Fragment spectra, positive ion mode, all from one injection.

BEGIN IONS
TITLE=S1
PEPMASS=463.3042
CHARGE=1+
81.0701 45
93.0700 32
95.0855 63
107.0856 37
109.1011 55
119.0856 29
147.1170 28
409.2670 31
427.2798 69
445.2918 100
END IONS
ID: Ion formula C27H43O6+; adduct and structure open. Elutes at 4.4 min.
Annotated peaks: 147.1170 C11H15+; 119.0856 C9H11+; 109.1011 C8H13+; 107.0856 C8H11+; 95.0855 C7H11+; 93.0700 C7H9+; 81.0701 C6H9+

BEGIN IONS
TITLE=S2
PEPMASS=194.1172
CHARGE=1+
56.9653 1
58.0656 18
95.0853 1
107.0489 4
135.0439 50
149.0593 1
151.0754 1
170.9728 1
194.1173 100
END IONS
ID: Tentatively (4-carboxyphenyl)methyl-trimethylazanium, C[N+](C)(C)Cc1ccc(C(=O)O)cc1 (C11H16NO2, [M]+). Elutes at 4.2 min.
Annotated peaks: 194.1173 C11H16NO2+ (precursor); 135.0439 C8H7O2+ (loss of C3H9N); 107.0489 C7H7O+ (loss of C4H9NO); 58.0656 C3H8N+ (loss of C8H8O2)
Candidates for C11H16NO2 [M]+, with the chance of each: 0.58 (4-carboxyphenyl)methyl-trimethylazanium, C[N+](C)(C)Cc1ccc(C(=O)O)cc1; 0.06 (3-carboxyphenyl)methyl-trimethylazanium, C[N+](C)(C)Cc1cccc(C(=O)O)c1; 0.36 something else

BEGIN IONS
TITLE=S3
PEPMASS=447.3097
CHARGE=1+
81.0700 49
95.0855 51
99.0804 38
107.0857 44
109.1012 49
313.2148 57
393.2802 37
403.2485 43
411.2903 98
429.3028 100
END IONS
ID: Ion formula C27H43O5+; adduct and structure open. Elutes at 4.1 min.
Annotated peaks: 411.2903 C27H39O3+ (loss of 2 H2O); 403.2485 C24H35O5+ (loss of C3H8); 393.2802 C27H37O2+ (loss of 3 H2O); 313.2148 C21H29O2+ (loss of C6H14O3); 109.1012 C8H13+; 107.0857 C8H11+; 99.0804 C6H11O+; 95.0855 C7H11+; 81.0700 C6H9+
Candidates, with the chance of each: 0.17 Ecdysone, CC(C(O)CCC(C)(C)O)C1CCC2(O)C3=CC(=O)C4CC(O)C(O)CC4(C)C3CCC12C as [M+H-H2O]+; 0.04 CC1(C)CCC(C(C)(O)C2CCC3(O)C4=CC(=O)C5CC(O)CCC5(C)C4CCC23C)O1 as [M+H]+; 0.04 2-Deoxy-20-hydroxyecdysone, CC(C)(O)CCC(O)C(C)(O)C1CCC2(O)C3=CC(=O)C4CC(O)CCC4(C)C3CCC12C as [M+H-H2O]+; 0.04 CC(C)(O)CCC(O)C(C)(O)C1CCC2C3=CC(=O)C4CC(O)C(O)CC4(C)C3CCC21C as [M+H-H2O]+; 0.71 something else

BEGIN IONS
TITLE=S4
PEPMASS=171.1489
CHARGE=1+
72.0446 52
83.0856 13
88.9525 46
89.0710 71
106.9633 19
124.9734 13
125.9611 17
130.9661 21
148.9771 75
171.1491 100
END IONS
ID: Ion C9H19N2O+, likely [M+H]+ of C9H18N2O; structure open. Elutes at 4.4 min.

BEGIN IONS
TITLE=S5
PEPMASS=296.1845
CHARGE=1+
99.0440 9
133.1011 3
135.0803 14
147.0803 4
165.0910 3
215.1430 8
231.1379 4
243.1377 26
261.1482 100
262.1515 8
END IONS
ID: Ion formula probably C16H26NO4+. Elutes at 4.3 min.
Annotated peaks: 261.1482 C16H21O3+ (loss of H2O + NH3); 243.1377 C16H19O2+ (loss of 2 H2O + NH3); 215.1430 C15H19O+ (loss of CH7NO3); 147.0803 C10H11O+ (loss of C6H15NO3); 135.0803 C9H11O+ (loss of C7H15NO3); 99.0440 C5H7O2+ (loss of C11H19NO2)

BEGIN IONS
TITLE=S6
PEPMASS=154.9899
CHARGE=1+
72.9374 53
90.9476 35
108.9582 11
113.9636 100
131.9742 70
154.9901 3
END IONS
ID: Reads as inorganic or metal-containing ion. Elutes at 4.3 min.

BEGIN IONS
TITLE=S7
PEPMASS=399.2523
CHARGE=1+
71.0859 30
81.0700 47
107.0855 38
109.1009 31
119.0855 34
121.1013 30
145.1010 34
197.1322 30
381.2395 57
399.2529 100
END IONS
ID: Ion formula C25H35O4+; adduct and structure open. Elutes at 4.1 min.
Annotated peaks: 399.2529 C25H35O4+ (precursor); 197.1322 C15H17+; 145.1010 C11H13+; 121.1013 C9H13+; 119.0855 C9H11+; 109.1009 C8H13+; 107.0855 C8H11+; 81.0700 C6H9+; 71.0859 C5H11+

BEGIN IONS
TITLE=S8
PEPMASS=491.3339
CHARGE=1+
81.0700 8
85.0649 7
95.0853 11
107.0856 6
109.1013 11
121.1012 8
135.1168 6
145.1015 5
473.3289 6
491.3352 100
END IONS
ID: Ion formula probably C27H48NaO6+. Elutes at 4.2 min.
Annotated peaks: 491.3352 C27H48NaO6+ (precursor); 145.1015 C11H13+; 135.1168 C10H15+; 121.1012 C9H13+; 109.1013 C8H13+; 107.0856 C8H11+; 95.0853 C7H11+; 85.0649 C5H9O+; 81.0700 C6H9+

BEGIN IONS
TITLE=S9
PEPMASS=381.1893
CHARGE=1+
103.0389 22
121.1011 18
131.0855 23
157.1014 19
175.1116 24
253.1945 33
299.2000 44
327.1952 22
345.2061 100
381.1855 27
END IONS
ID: Ion formula probably C20H29O7+. This spectrum alone may not be enough to confirm it. Elutes at 4.1 min.
Annotated peaks: 175.1116 C12H15O+; 157.1014 C12H13+; 131.0855 C10H11+; 121.1011 C9H13+; 103.0389 C4H7O3+

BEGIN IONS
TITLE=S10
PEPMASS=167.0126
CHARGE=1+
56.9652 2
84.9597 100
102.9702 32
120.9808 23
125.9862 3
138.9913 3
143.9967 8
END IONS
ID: Reads as inorganic or metal-containing ion. Elutes at 4.2 min.

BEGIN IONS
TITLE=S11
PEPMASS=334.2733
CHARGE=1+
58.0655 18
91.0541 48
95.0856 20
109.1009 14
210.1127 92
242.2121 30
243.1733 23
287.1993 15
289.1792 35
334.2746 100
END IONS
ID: Ion C21H36NO2+, likely [M]+ of C21H36NO2; structure open. Elutes at 4.4 min.
Annotated peaks: 334.2746 C21H36NO2+ (precursor); 242.2121 C14H28NO2+ (loss of C7H8); 109.1009 C8H13+; 95.0856 C7H11+; 91.0541 C7H7+; 58.0655 C3H8N+
Candidates, with the chance of each: 0.19 C[N+](C)(CCCCCCCCCCCC(=O)O)Cc1ccccc1 as [M]+ (in silico); 0.04 pregnenolone, CC(=O)C1CCC2C3CC=C4CC(O)CCC4(C)C3CCC12C as [M+NH4]+; 0.77 something else

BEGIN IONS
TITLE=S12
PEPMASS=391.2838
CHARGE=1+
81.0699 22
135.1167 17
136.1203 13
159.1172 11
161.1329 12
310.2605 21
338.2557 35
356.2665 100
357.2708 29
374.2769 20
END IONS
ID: Ion formula probably C24H39O4+. Much of the strong signal is not assigned to this ion. Elutes at 4.4 min.

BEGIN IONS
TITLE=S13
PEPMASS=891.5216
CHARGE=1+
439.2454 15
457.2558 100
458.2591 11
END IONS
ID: Ion formula probably C50H76NaO12+. Elutes at 4.2 min.
Annotated peaks: 457.2558 C25H38NaO6+; 439.2454 C25H36NaO5+

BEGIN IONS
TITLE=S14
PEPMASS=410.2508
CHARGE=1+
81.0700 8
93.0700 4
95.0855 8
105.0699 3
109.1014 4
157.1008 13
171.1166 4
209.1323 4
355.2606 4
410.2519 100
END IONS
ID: Ion formula probably C22H36NO6+. This scan alone may not settle the call. Elutes at 4.2 min.
Annotated peaks: 410.2519 C22H36NO6+ (precursor); 209.1323 C16H17+; 171.1166 C13H15+; 157.1008 C12H13+; 109.1014 C8H13+; 105.0699 C8H9+; 95.0855 C7H11+; 93.0700 C7H9+; 81.0700 C6H9+

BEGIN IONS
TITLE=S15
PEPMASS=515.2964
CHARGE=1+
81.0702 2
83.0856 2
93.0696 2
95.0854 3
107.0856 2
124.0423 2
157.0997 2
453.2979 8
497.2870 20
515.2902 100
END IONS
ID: Neutral losses: H2O to 497.2870. By mass alone: 107.0856 C8H11+, 95.0854 C7H11+, 93.0696 C7H9+, 83.0856 C6H11+, 81.0702 C6H9+. Elutes at 4.4 min.

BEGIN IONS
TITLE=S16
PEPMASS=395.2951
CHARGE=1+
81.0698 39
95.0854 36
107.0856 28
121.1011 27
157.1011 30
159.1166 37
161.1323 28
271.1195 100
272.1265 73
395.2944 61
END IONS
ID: Ion formula probably C27H39O2+. This scan alone may not settle the call. Elutes at 4.2 min.
Annotated peaks: 395.2944 C27H39O2+ (precursor); 161.1323 C12H17+; 159.1166 C12H15+; 157.1011 C12H13+; 121.1011 C9H13+; 107.0856 C8H11+; 95.0854 C7H11+; 81.0698 C6H9+

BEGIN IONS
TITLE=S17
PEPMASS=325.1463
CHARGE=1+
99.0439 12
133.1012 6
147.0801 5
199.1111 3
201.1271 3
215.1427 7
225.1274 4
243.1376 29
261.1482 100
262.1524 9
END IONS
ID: Formula candidates: C17H25O4S+ 0.78. If right, neutral C17H24O4S, [M+H]+. Under C17H25O4S+: assigned ions: 261.1482 C16H21O3+, 243.1376 C16H19O2+, 215.1427 C15H19O+, 147.0801 C10H11O+, 133.1012 C10H13+, 99.0439 C5H7O2+. Elutes at 4.1 min.

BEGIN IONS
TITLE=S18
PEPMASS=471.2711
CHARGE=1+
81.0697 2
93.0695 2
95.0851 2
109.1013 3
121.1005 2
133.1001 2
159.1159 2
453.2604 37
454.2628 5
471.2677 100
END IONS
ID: Neutral losses: H2O to 453.2604. By mass alone: 121.1005 C9H13+, 109.1013 C8H13+, 95.0851 C7H11+, 93.0695 C7H9+, 81.0697 C6H9+. Elutes at 4.3 min.

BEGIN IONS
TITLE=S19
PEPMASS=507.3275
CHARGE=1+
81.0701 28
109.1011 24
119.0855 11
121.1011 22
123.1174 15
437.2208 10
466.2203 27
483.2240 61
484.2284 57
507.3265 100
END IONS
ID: By mass alone: 123.1174 C9H15+, 121.1011 C9H13+, 119.0855 C9H11+, 109.1011 C8H13+, 81.0701 C6H9+. Elutes at 4.2 min.

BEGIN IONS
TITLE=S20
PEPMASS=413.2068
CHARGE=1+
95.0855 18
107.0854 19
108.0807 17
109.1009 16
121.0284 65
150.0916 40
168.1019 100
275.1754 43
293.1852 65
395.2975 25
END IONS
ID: Ion formula C23H29N2O5+; adduct and structure open. This scan alone may not settle the call. Elutes at 4.4 min.
Annotated peaks: 293.1852 C16H25N2O3+ (loss of C7H4O2); 275.1754 C16H23N2O2+ (loss of C7H6O3); 168.1019 C9H14NO2+; 150.0916 C9H12NO+; 121.0284 C7H5O2+; 109.1009 C8H13+; 108.0807 C7H10N+; 107.0854 C8H11+; 95.0855 C7H11+

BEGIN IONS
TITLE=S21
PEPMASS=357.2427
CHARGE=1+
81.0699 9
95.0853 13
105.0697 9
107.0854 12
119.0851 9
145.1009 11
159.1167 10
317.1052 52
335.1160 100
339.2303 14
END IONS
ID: Ion formula probably C23H33O3+. This ion alone may not settle the call. Elutes at 4.3 min.

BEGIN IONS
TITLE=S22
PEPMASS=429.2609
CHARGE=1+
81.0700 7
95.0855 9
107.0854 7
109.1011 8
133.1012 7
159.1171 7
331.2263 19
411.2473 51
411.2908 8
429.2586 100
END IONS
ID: Ion C24H38NaO5+, likely [M+Na]+ of C24H38O5; structure open. Elutes at 4.4 min.
Annotated peaks: 429.2586 C24H38NaO5+ (precursor); 331.2263 C21H31O3+ (loss of C3H7NaO2); 159.1171 C12H15+; 133.1012 C10H13+; 109.1011 C8H13+; 107.0854 C8H11+; 95.0855 C7H11+; 81.0700 C6H9+
Candidates for C24H38O5 [M+Na]+, with the chance of each: 0.18 3beta,7alpha,12alpha-Trihydroxychol-5-en-24-oic Acid, CC(CCC(=O)O)C1CCC2C3C(O)C=C4CC(O)CCC4(C)C3CC(O)C12C; 0.82 something else

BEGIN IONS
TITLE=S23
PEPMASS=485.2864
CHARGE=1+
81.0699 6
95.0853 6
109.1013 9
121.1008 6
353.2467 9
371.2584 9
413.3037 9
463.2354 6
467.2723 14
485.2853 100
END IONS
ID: Ion C27H42NaO6+, likely [M+Na]+ of C27H42O6; structure open. Elutes at 4.3 min.
Annotated peaks: 485.2853 C27H42NaO6+ (precursor); 371.2584 C24H35O3+ (loss of C3H7NaO3); 121.1008 C9H13+; 109.1013 C8H13+; 95.0853 C7H11+; 81.0699 C6H9+

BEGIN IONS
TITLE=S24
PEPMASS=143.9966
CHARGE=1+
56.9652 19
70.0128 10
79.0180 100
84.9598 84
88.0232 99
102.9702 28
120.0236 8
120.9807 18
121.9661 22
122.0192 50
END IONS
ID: By mass alone: 79.0180 C5H3O+. Elutes at 4.3 min.

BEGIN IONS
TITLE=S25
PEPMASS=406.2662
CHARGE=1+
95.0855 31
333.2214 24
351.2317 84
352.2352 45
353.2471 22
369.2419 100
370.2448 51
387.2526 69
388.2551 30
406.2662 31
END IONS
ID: Ion C24H37O5+, likely [M+H]+ of C24H36O5; structure open. Class: Steroids and steroid derivatives. What was isolated is the M+1 isotope of that ion. Elutes at 4.1 min.

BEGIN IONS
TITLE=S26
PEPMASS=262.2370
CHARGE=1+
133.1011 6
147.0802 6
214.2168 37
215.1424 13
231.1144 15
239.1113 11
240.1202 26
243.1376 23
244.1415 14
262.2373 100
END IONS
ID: Ion formula C14H32NO3+; adduct and structure open. This scan alone may not settle the call. Elutes at 4.4 min.

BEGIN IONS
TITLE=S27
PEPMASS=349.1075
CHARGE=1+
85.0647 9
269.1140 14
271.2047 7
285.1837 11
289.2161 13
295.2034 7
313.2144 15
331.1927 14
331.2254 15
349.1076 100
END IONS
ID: Ion C16H22NaO5S+, likely [M+Na]+ of C16H22O5S; structure open. Elutes at 4.1 min.

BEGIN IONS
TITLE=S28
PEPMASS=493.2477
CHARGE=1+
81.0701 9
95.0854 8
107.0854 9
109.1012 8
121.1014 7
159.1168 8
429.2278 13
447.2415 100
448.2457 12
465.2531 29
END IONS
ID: Formula candidates: C32H33N2O3+ 0.88. If right, neutral C32H32N2O3, [M+H]+. Under C32H33N2O3+: fragment formulas: 465.2531 C31H33N2O2+, 447.2415 C31H31N2O+, 159.1168 C12H15+, 121.1014 C9H13+, 109.1012 C8H13+, 107.0854 C8H11+, 95.0854 C7H11+, 81.0701 C6H9+. Neutral losses: CO to 465.2531, CH2O2 to 447.2415. Elutes at 4.4 min.

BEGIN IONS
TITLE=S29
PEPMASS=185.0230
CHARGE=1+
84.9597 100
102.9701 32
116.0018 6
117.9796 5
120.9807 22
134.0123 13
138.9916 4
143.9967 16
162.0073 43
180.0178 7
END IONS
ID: Reads as calcium adduct ion (CaC5H9N2O3+). Elutes at 4.2 min.

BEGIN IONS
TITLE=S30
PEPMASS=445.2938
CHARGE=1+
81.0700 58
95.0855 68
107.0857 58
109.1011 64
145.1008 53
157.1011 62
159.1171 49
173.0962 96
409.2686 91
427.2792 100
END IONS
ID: Ion formula C27H41O5+; adduct and structure open. Elutes at 4.4 min.
Annotated peaks: 173.0962 C12H13O+; 159.1171 C12H15+; 157.1011 C12H13+; 145.1008 C11H13+; 109.1011 C8H13+; 107.0857 C8H11+; 95.0855 C7H11+; 81.0700 C6H9+

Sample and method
Organism: Rattus norvegicus
Acquired on: maXis
Preparation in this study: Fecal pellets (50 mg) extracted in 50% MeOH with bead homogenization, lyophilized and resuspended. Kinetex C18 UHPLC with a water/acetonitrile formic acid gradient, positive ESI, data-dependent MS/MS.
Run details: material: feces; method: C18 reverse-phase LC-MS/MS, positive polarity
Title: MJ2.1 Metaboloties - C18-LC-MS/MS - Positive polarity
Tags: MJ2.1 metabolites
